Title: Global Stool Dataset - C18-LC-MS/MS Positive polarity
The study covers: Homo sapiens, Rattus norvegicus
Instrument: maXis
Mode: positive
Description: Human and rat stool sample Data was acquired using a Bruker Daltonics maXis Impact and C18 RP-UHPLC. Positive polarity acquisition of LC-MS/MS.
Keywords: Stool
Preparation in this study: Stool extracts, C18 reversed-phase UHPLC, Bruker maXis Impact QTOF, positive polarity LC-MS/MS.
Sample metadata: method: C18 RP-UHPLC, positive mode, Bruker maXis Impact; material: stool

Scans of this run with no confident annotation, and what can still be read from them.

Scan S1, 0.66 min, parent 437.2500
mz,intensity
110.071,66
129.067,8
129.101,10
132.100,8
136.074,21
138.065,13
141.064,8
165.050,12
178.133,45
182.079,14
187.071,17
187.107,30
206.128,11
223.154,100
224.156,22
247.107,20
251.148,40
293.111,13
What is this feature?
C20H33N6O5+; most likely C20H32N6O5 as [M+H]+. No structure assigned. Class: Polypeptides.
Possible structures for C20H32N6O5 [M+H]+ (probability): CCC(C)C(NC(=O)C(N)Cc1cnc[nH]1)C(=O)N1CCCC1C(=O)NC(C)C(=O)O (in silico) 9%; CC(C)CC(NC(=O)C(N)Cc1cnc[nH]1)C(=O)N1CCCC1C(=O)NC(C)C(=O)O (in silico) 4%; other 87%
Annotated peaks: 251.148 = C12H19N4O2+; 247.107 = C13H15N2O3+; 206.128 = C11H16N3O+; 187.107 = C8H15N2O3+; 178.133 = C10H16N3+; 165.050 = C4H9N2O5+; 138.065 = C6H8N3O+; 129.101 = C6H13N2O+; 110.071 = C5H8N3+

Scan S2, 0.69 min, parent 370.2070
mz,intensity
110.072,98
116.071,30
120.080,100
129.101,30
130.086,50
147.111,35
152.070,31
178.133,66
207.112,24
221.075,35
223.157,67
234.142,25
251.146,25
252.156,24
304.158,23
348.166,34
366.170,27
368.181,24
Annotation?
Small ions: 120.080 C8H10N+, 116.071 C5H10NO2+. Possible markers: 120.080 (phenylalanine immonium).

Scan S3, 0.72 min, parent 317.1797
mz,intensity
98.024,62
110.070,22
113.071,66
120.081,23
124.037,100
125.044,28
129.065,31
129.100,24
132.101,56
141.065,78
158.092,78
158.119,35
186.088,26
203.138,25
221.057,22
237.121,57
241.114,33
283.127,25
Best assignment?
Small ions: 120.081 C8H10N+, 113.071 C5H9N2O+, 98.024 C4H4NO2+. Possible markers: 120.081 (phenylalanine immonium).

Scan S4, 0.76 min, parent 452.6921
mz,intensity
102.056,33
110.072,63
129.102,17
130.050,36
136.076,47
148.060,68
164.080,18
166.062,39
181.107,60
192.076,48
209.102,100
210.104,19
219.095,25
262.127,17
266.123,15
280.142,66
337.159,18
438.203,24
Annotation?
Small ions: 136.076 C8H10NO+, 130.050 C5H8NO3+, 102.056 C4H8NO2+. Possible markers: 136.076 (tyrosine immonium).

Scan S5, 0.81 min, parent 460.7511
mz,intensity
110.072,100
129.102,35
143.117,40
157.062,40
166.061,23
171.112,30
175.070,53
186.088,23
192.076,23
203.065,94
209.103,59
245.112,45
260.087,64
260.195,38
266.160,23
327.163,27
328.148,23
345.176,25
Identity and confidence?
Unassigned.

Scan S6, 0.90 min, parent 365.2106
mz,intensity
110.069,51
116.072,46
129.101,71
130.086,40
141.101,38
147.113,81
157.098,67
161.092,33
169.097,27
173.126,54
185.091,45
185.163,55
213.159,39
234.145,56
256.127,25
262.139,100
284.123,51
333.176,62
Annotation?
No annotation.

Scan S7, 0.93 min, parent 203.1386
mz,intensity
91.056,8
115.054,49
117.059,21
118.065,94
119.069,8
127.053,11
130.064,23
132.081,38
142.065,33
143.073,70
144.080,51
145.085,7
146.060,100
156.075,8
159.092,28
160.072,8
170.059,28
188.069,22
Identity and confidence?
Composition C9H19N2O3+; not identified further. Some main peaks are unassigned, so the spectrum may be mixed.

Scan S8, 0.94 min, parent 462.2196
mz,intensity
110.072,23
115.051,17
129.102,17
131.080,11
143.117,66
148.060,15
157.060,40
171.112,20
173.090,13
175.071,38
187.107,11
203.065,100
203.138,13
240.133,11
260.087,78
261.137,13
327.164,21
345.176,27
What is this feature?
Small ions: 131.080 C5H11N2O2+.

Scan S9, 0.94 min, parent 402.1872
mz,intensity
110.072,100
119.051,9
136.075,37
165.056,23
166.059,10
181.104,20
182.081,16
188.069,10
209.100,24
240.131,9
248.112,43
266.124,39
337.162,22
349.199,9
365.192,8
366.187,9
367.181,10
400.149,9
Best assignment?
Formula candidates: C17H28N3O8+, score 0.11.

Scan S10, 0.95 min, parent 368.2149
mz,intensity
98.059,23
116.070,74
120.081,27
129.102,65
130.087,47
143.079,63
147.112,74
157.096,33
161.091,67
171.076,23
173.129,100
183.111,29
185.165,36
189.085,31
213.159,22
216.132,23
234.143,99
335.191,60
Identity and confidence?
Small ions: 161.091 C6H13N2O3+, 130.087 C6H12NO2+, 120.081 C8H10N+, 116.070 C5H10NO2+. Possible markers: 120.081 (phenylalanine immonium).

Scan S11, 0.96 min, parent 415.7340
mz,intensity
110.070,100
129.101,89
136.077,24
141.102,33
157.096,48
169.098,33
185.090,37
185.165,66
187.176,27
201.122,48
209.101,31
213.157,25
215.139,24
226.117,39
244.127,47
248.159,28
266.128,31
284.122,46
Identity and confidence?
Small ions: 136.077 C8H10NO+. Possible markers: 136.077 (tyrosine immonium).

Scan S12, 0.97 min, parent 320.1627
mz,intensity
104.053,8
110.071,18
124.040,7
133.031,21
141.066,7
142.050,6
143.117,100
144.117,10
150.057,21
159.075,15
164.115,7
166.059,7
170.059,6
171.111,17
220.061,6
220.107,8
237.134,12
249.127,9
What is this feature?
Best ion formula, uncertain: C13H26N3O4S+.
Possible structures for C13H25N3O4S [M+H]+ (probability): Val-Ala-Met, CSCCC(NC(=O)C(C)NC(=O)C(N)C(C)C)C(=O)O 15%; Gly-Leu-Met, CSCCC(NC(=O)C(CC(C)C)NC(=O)CN)C(=O)O 9%; Ala-Val-Met, CSCCC(NC(=O)C(NC(=O)C(C)N)C(C)C)C(=O)O 7%; Gly-Ile-Met, CCC(C)C(NC(=O)CN)C(=O)NC(CCSC)C(=O)O 3%; other 66%
Annotated peaks: 249.127 = C10H21N2O3S+ (loss of C3H5NO); 220.107 = C11H14N3O2+; 171.111 = C8H15N2O2+; 159.075 = C6H11N2O3+; 150.057 = C5H12NO2S+; 143.117 = C7H15N2O+; 142.050 = C6H8NO3+; 141.066 = C6H9N2O2+; 133.031 = C5H9O2S+; 124.040 = C6H6NO2+; 110.071 = C5H8N3+; 104.053 = C4H10NS+

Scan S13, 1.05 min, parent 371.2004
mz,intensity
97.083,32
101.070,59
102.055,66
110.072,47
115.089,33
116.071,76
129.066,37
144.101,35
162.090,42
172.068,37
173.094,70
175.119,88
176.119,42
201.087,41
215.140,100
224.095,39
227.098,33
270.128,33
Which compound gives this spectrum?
Small ions: 116.071 C5H10NO2+, 102.055 C4H8NO2+, 101.070 C4H9N2O+.

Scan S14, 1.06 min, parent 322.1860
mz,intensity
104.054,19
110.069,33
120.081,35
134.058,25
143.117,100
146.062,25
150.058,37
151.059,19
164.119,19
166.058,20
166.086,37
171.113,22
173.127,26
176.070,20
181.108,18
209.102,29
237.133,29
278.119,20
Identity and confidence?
Best ion formula, uncertain: C14H28NO7+. This ion alone may not settle the call. Some main peaks are unassigned, so the spectrum may be mixed.

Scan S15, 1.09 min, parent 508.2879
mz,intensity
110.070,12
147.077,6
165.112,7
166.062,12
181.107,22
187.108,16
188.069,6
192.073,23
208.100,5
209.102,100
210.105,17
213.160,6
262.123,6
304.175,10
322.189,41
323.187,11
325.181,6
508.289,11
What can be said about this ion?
C23H38N7O6+; most likely C23H37N7O6 as [M+H]+. No structure assigned. Class: Polypeptides.
Annotated peaks: 508.289 = C23H38N7O6+ (precursor); 213.160 = C11H21N2O2+; 188.069 = C11H10NO2+; 187.108 = C8H15N2O3+; 165.112 = C7H17O4+; 147.077 = C5H11N2O3+; 110.070 = C5H8N3+
